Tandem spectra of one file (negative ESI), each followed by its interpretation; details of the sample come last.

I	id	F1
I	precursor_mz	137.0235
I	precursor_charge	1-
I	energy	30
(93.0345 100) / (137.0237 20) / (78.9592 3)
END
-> Tentatively Salicylic acid, O=C(O)c1ccccc1O (C7H6O3, [M-H]-). tR 87 s.
Candidates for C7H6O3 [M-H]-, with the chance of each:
0.50 Salicylic acid, O=C(O)c1ccccc1O
0.07 4-Hydroxybenzoic acid, O=C(O)c1ccc(O)cc1
0.04 3,4-Dihydroxybenzaldehyde, O=Cc1ccc(O)c(O)c1
0.39 none of these
Peak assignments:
m/z 93.0345 C6H5O-
m/z 137.0237 precursor

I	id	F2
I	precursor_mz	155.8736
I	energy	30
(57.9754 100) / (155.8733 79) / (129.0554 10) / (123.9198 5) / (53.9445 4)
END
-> Reads as inorganic or metal-containing ion. tR 88 s.

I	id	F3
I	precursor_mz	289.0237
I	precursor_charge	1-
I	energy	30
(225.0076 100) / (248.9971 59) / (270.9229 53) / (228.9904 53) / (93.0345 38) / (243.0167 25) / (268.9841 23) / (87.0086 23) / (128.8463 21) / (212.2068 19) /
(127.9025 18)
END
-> Precursor loses CH2O2 to 243.0167, CH2O2 + H2O to 225.0076. Formula: undetermined. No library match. tR 88 s.

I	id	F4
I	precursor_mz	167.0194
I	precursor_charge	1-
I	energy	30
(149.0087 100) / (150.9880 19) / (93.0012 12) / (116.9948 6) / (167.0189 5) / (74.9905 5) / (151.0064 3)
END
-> Precursor loses H2O to 149.0087. Formula candidates: C5H3N4O3-, score 0.26; C5H11O2S2-, score 0.13. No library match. tR 89 s.

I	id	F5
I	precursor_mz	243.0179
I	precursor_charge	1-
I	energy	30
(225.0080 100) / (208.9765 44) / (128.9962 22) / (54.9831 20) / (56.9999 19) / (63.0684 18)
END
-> Precursor loses H2O to 225.0080. Formula candidates: C9H8ClN2O4-, score 0.22. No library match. The spectrum may be mixed. tR 90 s.

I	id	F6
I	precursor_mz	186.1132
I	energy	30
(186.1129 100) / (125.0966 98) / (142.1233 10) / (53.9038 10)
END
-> Likely formula C9H17NO3 ([M-H]-, ion C9H16NO3-). tR 91 s.
Candidates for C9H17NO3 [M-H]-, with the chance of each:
0.11 3-(2-amino-2-oxoethyl)-5-methylhexanoic acid, CC(C)CC(CC(N)=O)CC(=O)O
0.03 2-Amino-8-oxononanoic acid, CC(=O)CCCCCC(N)C(=O)O
0.86 none of these
Peak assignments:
m/z 125.0966 C8H13O-
m/z 142.1233 C8H16NO-
m/z 186.1129 precursor

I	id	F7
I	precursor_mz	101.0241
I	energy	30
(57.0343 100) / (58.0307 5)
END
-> Likely formula C4H6O3 ([M-H]-, ion C4H5O3-). A better scan would help confirm this. The spectrum may be mixed. tR 98 s.
Candidates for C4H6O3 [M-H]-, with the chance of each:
0.29 Acetoacetic acid, CC(=O)CC(=O)O
0.07 Succinic acid semialdehyde, O=CCCC(=O)O
0.07 buta-1,3-diene-1,1,4-triol, OC=CC=C(O)O
0.57 none of these
Peak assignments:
m/z 57.0343 C3H5O-

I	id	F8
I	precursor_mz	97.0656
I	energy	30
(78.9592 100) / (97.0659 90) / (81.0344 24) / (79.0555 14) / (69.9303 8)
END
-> Ion formula C6H9O-; adduct and structure open. tR 102 s.

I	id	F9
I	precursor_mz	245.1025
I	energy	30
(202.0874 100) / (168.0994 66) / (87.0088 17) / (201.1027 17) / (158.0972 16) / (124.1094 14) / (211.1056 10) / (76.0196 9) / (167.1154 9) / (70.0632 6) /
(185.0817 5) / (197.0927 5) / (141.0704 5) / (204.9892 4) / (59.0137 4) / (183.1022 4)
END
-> Formula: undetermined. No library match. The spectrum may be mixed. tR 103 s.

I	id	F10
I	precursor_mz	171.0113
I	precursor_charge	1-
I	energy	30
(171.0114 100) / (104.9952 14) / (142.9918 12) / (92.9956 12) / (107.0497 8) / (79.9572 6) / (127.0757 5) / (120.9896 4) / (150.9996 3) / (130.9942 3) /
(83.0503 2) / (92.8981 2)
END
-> Tentatively p-Toluenesulfonic acid, Cc1ccc(S(=O)(=O)O)cc1 (C7H8O3S, [M-H]-). tR 106 s.

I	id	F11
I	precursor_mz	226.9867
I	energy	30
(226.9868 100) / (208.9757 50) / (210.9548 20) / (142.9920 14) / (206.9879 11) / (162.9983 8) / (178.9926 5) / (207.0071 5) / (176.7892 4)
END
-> Reads as inorganic or metal-containing ion. tR 109 s.

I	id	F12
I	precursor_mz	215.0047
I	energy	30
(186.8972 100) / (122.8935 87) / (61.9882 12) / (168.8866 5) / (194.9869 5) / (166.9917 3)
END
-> Reads as inorganic or metal-containing ion. The spectrum may be mixed. tR 116 s.

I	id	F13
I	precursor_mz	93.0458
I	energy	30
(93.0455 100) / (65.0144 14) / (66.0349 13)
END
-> Likely formula C5H6N2 ([M-H]-, ion C5H5N2-). tR 118 s.
Peak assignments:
m/z 65.0144 C3HN2-
m/z 66.0349 C4H4N-
m/z 93.0455 precursor

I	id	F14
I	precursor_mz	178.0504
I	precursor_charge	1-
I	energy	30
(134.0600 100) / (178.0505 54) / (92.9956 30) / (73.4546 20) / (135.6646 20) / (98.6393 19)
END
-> Likely formula C9H9NO3 ([M-H]-, ion C9H8NO3-). tR 119 s.
Candidates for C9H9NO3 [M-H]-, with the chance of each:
0.11 4-Acetamidobenzoic acid, CC(=O)Nc1ccc(C(=O)O)cc1
0.06 Hippuric acid, O=C(O)CNC(=O)c1ccccc1
0.83 none of these
Peak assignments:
m/z 134.0600 C8H8NO-
m/z 178.0505 precursor

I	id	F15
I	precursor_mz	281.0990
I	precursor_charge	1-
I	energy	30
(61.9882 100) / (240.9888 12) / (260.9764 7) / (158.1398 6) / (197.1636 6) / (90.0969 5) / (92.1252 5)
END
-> Formula candidates: C9H17N2O8-, score 0.18. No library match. tR 126 s.

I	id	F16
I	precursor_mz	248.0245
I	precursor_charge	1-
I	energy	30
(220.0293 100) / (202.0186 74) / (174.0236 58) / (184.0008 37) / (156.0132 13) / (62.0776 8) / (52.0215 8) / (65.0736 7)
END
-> Precursor loses CO to 220.0293, CH2O2 to 202.0186, C2H2O3 to 174.0236. Formula candidates: C8H10NO6S-, score 0.31. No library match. tR 132 s.

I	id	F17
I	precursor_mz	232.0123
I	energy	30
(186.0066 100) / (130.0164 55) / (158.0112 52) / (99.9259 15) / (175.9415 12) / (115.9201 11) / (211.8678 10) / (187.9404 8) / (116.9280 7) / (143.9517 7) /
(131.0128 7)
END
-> Precursor loses CH2O2 to 186.0066, C2H2O3 to 158.0112. Formula candidates: C7H7ClN3O4-, score 0.55. Assuming C7H7ClN3O4-: main product ions: 186.0066 C6H5ClN3O2-, 158.0112 C5H5ClN3O-, 130.0164 C4H5ClN3-. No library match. The spectrum may be mixed. tR 134 s.

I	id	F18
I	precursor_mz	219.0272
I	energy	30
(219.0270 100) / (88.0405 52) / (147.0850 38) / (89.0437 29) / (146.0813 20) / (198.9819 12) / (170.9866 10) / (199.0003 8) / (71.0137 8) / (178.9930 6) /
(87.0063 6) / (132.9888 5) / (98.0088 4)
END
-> Formula: undetermined. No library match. The spectrum may be mixed. tR 134 s.

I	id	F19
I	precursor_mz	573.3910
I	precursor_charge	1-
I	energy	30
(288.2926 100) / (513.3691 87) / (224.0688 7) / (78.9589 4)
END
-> Precursor loses C2H4O2 to 513.3691. Formula candidates: C33H53N2O6-, score 0.33. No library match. tR 135 s.

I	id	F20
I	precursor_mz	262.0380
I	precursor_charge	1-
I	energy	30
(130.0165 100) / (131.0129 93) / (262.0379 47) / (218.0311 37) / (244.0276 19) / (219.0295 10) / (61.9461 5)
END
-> Reads as metal adduct ion. tR 136 s.

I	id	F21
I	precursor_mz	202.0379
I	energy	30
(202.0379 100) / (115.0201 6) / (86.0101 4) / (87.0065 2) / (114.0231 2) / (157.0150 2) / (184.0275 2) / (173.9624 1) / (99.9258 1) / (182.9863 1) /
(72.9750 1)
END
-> Precursor loses H2O to 184.0275, CH3NO to 157.0150. Formula: undetermined. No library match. tR 145 s.

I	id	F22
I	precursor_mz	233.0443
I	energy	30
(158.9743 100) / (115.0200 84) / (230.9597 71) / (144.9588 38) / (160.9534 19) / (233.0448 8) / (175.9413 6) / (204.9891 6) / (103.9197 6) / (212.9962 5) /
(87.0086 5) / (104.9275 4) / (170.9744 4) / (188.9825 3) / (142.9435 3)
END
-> Reads as inorganic or metal-containing ion. The spectrum may be mixed. tR 147 s.

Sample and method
Mass spectrometer: Thermo Q Exactive HF hybrid Orbitrap
Run type: pooled QC
Sample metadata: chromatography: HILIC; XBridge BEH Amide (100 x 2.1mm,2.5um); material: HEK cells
Data set: Photoaffinity ligand of Cystic Fibrosis corrector VX-445 identifies SCCPDH as an off-target
